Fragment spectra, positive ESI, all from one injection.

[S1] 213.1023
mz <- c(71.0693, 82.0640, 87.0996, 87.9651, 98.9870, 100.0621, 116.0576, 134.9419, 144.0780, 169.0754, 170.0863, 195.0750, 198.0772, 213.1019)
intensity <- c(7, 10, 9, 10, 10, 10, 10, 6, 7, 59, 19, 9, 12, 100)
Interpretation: [M+H]+ of C13H12N2O; a weak lead is Harmine, COc1ccc2c(c1)[nH]c1c(C)nccc12 or something close to it. Elutes at 728 s.

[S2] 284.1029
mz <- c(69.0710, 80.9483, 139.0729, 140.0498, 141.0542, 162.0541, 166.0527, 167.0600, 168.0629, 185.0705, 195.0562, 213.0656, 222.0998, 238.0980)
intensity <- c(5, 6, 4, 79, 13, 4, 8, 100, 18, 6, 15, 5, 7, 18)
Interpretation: Neutral losses: CH2O2 to 238.0980. Tentatively 2-(9H-pyrido[3,4-b]indole-3-carbonylamino)propanoic acid, CC(NC(=O)c1cc2c(cn1)[nH]c1ccccc12)C(=O)O (C15H13N3O3, [M+H]+). Elutes at 728 s.
Chance of each structure for C15H13N3O3 [M+H]+: 2-(9H-pyrido[3,4-b]indole-3-carbonylamino)propanoic acid, CC(NC(=O)c1cc2c(cn1)[nH]c1ccccc12)C(=O)O: 0.61; CC(NC(=O)c1nccc2c1[nH]c1ccccc12)C(=O)O (in silico): 0.05; other: 0.34

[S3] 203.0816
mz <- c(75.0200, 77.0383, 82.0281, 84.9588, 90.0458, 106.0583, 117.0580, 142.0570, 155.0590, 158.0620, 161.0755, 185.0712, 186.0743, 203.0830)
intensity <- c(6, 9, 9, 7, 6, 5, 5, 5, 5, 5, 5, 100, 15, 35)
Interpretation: Neutral losses: H2O to 185.0712. [M+H]+ of C11H10N2O2, probably Vasicinone, O=c1c2ccccc2nc2n1CCC2O. Likely class: Diazanaphthalenes. A better scan would help confirm this. Elutes at 720 s.
Chance of each structure for C11H10N2O2 [M+H]+: Vasicinone, O=c1c2ccccc2nc2n1CCC2O: 0.82; other: 0.18

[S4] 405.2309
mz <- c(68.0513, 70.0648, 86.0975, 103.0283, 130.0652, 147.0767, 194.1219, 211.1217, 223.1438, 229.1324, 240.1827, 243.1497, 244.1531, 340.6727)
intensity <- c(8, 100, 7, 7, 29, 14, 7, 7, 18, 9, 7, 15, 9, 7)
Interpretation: Small ions: 147.0767 C5H11N2O3+, 130.0652 C9H8N+, 70.0648 C4H8N+. Commonly read as 130.0652 (indole methylene), 70.0648 (proline immonium), though other structures fit. Elutes at 716 s.

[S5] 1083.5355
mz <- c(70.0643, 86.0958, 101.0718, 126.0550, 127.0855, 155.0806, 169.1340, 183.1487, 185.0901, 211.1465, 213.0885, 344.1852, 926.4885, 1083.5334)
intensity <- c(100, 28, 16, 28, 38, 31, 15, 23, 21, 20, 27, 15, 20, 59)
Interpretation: Small ions: 169.1340 C9H17N2O+, 126.0550 C6H8NO2+, 101.0718 C4H9N2O+. Elutes at 724 s.

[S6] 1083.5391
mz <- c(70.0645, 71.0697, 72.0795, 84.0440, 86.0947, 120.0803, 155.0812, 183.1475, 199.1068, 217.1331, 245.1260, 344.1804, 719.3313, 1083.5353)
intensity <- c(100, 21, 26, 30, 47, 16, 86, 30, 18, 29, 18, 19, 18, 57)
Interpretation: Small ions: 120.0803 C8H10N+, 84.0440 C4H6NO+, 70.0645 C4H8N+. Commonly read as 120.0803 (phenylalanine immonium), 84.0440 (glutamate or glutamine fragment), 70.0645 (proline immonium), though other structures fit. Elutes at 723 s.

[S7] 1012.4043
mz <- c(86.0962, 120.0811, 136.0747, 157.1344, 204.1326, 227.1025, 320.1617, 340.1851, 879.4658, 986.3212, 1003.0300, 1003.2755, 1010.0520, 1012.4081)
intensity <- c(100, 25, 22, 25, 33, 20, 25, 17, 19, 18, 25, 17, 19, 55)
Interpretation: Small ions: 157.1344 C8H17N2O+, 120.0811 C8H10N+, 86.0962 C5H12N+. Commonly read as 120.0811 (phenylalanine immonium), 86.0962 (leucine or isoleucine immonium), though other structures fit. Elutes at 725 s.

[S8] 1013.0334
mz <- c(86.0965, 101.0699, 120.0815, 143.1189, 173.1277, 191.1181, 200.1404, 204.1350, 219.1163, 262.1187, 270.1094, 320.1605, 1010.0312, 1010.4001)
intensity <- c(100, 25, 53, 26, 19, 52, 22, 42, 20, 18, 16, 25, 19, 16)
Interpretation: Small ions: 120.0815 C8H10N+, 86.0965 C5H12N+. Commonly read as 120.0815 (phenylalanine immonium), 86.0965 (leucine or isoleucine immonium), though other structures fit. Elutes at 721 s.

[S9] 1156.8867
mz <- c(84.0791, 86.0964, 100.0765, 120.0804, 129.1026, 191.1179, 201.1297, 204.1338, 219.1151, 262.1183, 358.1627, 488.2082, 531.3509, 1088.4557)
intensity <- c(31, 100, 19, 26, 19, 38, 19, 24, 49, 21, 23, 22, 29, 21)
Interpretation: Small ions: 129.1026 C6H13N2O+, 120.0804 C8H10N+, 100.0765 C5H10NO+, 86.0964 C5H12N+. Commonly read as 120.0804 (phenylalanine immonium), 86.0964 (leucine or isoleucine immonium), though other structures fit. Elutes at 724 s.

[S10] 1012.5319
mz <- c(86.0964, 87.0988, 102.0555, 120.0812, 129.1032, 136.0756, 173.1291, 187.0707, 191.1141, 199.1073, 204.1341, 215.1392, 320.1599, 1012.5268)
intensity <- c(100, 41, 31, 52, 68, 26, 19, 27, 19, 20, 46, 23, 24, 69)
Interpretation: Small ions: 173.1291 C8H17N2O2+, 120.0812 C8H10N+, 102.0555 C4H8NO2+, 86.0964 C5H12N+. Commonly read as 120.0812 (phenylalanine immonium), 86.0964 (leucine or isoleucine immonium), though other structures fit. Elutes at 726 s.

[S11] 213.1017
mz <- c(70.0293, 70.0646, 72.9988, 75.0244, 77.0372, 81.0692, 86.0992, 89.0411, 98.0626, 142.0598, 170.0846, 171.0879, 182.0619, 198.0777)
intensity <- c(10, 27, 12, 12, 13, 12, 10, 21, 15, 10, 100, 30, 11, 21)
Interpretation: Fragment formulas: 81.0692 C6H9+, 70.0646 C4H8N+, 70.0293 C3H4NO+. [M+H]+ of C13H12N2O; a weak lead is Harmine, COc1ccc2c(c1)[nH]c1c(C)nccc12 or something close to it. Elutes at 717 s.

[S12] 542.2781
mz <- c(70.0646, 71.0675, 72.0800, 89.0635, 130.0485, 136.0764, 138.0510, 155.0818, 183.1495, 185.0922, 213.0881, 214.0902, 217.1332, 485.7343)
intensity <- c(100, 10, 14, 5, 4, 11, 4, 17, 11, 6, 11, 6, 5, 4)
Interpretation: Small ions: 155.0818 C7H11N2O2+, 136.0764 C8H10NO+, 70.0646 C4H8N+. Commonly read as 70.0646 (proline immonium), though other structures fit. Elutes at 724 s.

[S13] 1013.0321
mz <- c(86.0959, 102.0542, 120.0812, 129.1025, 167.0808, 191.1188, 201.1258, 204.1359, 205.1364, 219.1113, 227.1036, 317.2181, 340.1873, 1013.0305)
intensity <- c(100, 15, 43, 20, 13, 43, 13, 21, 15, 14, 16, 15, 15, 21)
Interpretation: Small ions: 129.1025 C6H13N2O+, 120.0812 C8H10N+, 86.0959 C5H12N+. Commonly read as 120.0812 (phenylalanine immonium), 86.0959 (leucine or isoleucine immonium), though other structures fit. Elutes at 717 s.

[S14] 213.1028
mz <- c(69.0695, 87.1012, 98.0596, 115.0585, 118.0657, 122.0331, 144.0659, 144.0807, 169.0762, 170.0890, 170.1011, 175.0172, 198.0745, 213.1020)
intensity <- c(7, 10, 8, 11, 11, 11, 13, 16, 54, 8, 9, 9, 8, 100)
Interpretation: C13H13N2O+; most likely C13H12N2O as [M+H]+. No structure assigned. Elutes at 726 s.

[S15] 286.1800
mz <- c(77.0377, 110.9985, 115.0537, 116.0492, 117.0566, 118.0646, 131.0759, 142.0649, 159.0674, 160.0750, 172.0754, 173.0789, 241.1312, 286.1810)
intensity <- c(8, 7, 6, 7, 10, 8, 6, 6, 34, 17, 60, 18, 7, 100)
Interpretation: C18H24NO2+; most likely C18H23NO2 as [M+H]+. No structure assigned. A better scan would help confirm this. Elutes at 725 s.

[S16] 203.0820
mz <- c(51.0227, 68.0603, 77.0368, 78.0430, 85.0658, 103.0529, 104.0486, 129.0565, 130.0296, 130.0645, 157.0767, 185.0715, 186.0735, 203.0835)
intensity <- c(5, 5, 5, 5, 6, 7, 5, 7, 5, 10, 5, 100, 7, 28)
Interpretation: Neutral losses: H2O to 185.0715. Tentatively Vasicinone, O=c1c2ccccc2nc2n1CCC2O (C11H10N2O2, [M+H]+). A better scan would help confirm this. Elutes at 720 s.
Chance of each structure for C11H10N2O2 [M+H]+: Vasicinone, O=c1c2ccccc2nc2n1CCC2O: 0.54; other: 0.46

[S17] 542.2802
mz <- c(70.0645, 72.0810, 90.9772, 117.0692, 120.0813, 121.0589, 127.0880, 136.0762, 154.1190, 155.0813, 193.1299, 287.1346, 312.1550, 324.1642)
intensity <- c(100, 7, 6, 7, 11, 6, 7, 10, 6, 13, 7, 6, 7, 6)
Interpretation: Small ions: 136.0762 C8H10NO+, 120.0813 C8H10N+, 72.0810 C4H10N+, 70.0645 C4H8N+. Commonly read as 70.0645 (proline immonium), though other structures fit. Elutes at 721 s.

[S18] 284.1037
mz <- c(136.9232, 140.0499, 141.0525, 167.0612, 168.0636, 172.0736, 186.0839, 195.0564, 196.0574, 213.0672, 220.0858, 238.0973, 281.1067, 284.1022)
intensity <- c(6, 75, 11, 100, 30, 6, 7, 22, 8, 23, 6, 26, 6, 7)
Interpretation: C15H14N3O3+; most likely C15H13N3O3 as [M+H]+. No structure assigned. A better scan would help confirm this. Elutes at 728 s.
Chance of each structure for C15H13N3O3 [M+H]+: 2-(9H-pyrido[3,4-b]indole-3-carbonylamino)propanoic acid, CC(NC(=O)c1cc2c(cn1)[nH]c1ccccc12)C(=O)O: 0.43; other: 0.57

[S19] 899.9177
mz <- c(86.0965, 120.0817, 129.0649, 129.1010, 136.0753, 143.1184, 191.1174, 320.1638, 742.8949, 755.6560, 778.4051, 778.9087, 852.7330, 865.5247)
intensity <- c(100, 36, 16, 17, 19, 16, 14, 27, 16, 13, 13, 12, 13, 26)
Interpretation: Small ions: 143.1184 C7H15N2O+, 86.0965 C5H12N+. Commonly read as 86.0965 (leucine or isoleucine immonium), though other structures fit. Elutes at 725 s.

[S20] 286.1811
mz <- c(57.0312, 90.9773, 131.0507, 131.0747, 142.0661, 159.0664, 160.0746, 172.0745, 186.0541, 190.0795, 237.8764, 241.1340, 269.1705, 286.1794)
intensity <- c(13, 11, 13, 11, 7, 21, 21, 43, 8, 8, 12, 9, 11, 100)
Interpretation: Tentative composition C18H24NO2+. A better scan would help confirm this. Elutes at 723 s.

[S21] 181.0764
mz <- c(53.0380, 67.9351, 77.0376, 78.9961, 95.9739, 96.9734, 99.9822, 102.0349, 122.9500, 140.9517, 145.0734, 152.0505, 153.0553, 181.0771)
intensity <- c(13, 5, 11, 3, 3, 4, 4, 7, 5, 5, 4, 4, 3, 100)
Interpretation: Tentative composition C12H9N2+. A better scan would help confirm this. Elutes at 716 s.

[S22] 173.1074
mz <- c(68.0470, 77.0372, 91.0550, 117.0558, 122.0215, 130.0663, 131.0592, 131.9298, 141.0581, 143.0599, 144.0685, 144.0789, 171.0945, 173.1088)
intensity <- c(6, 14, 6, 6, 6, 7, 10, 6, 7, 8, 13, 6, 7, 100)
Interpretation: The ion is C11H13N2+. Elutes at 716 s.

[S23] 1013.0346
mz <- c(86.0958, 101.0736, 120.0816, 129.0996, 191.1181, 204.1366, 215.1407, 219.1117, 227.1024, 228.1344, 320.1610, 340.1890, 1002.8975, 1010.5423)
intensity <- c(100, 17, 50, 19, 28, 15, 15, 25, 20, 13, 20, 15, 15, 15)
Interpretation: Small ions: 120.0816 C8H10N+, 86.0958 C5H12N+. Commonly read as 120.0816 (phenylalanine immonium), 86.0958 (leucine or isoleucine immonium), though other structures fit. Elutes at 726 s.

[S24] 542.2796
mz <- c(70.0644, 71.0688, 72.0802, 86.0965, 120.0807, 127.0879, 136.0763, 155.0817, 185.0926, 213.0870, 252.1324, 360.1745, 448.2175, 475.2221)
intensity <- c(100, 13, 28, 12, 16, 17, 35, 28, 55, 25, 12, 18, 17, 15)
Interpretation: Small ions: 155.0817 C7H11N2O2+, 136.0763 C8H10NO+, 120.0807 C8H10N+, 86.0965 C5H12N+, 72.0802 C4H10N+. Commonly read as 136.0763 (tyrosine immonium), 120.0807 (phenylalanine immonium), though other structures fit. Elutes at 725 s.

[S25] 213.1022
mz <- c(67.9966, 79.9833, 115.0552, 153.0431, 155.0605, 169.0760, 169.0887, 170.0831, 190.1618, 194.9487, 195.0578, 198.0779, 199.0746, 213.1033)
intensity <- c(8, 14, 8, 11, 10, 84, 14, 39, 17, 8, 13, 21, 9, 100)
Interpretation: The ion is C13H13N2O+. A better scan would help confirm this. Elutes at 727 s.

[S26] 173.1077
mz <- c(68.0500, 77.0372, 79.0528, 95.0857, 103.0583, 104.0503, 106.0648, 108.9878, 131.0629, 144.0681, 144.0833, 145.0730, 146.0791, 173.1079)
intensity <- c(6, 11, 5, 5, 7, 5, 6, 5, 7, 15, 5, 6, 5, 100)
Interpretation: Tentative composition C11H13N2+. Elutes at 728 s.

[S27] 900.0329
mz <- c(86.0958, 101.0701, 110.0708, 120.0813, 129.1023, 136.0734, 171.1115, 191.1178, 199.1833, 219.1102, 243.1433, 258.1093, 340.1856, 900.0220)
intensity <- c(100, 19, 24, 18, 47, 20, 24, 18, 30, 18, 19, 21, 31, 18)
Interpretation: Small ions: 129.1023 C6H13N2O+, 120.0813 C8H10N+, 110.0708 C5H8N3+. Commonly read as 120.0813 (phenylalanine immonium), 110.0708 (histidine immonium), though other structures fit. Elutes at 726 s.

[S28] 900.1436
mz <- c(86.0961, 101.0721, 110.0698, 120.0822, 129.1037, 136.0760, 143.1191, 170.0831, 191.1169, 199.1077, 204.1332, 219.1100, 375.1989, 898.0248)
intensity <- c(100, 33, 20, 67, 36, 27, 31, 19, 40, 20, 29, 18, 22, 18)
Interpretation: Small ions: 136.0760 C8H10NO+, 86.0961 C5H12N+. Commonly read as 136.0760 (tyrosine immonium), 86.0961 (leucine or isoleucine immonium), though other structures fit. Elutes at 725 s.

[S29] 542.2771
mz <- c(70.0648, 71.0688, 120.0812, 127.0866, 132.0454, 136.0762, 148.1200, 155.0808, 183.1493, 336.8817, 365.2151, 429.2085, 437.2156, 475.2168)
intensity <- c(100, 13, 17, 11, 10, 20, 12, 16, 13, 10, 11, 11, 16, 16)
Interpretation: Small ions: 136.0762 C8H10NO+, 127.0866 C6H11N2O+, 120.0812 C8H10N+, 70.0648 C4H8N+. Commonly read as 136.0762 (tyrosine immonium), 120.0812 (phenylalanine immonium), 70.0648 (proline immonium), though other structures fit. Elutes at 721 s.

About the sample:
Species: Pseudomonas aeruginosa
Acquired on: timsTOF Pro
Preparation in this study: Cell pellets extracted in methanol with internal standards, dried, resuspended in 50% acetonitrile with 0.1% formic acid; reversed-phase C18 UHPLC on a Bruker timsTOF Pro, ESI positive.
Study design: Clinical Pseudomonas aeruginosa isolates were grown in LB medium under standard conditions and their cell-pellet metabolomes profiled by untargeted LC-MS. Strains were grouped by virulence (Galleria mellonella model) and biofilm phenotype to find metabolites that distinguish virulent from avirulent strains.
Time: grown to OD600 about 2
Method: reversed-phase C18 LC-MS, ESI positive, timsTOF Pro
Medium: LB medium
Extract: methanol
Material: bacterial cell pellet
Strain: isolate Psae1837
Title: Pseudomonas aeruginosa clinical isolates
Tags: Pseudomonas aeruginosa
MassIVE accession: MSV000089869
